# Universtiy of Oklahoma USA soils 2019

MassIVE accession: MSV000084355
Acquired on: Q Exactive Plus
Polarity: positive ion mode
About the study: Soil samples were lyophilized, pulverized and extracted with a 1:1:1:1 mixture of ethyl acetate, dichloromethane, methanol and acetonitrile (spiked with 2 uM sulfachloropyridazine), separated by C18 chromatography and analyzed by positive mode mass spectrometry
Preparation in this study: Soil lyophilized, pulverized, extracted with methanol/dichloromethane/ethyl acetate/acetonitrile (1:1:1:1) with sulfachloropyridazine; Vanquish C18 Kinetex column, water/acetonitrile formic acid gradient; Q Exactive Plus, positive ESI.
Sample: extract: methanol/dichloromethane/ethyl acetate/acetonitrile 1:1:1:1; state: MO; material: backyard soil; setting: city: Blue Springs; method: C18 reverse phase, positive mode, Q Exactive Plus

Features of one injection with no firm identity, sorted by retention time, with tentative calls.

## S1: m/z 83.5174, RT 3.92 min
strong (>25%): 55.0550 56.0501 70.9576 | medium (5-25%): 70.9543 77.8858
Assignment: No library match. Formula: undetermined.

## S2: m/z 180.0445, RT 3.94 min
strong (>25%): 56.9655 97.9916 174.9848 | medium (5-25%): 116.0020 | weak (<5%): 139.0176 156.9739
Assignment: Probably not a sample metabolite as such: calcium adduct ion, CaC6H10N3O+. (p = 0.59)

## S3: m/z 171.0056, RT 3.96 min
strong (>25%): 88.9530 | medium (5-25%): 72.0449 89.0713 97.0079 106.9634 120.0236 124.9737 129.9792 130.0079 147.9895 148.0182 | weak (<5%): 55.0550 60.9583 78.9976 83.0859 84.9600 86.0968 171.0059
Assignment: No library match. Formula: undetermined.
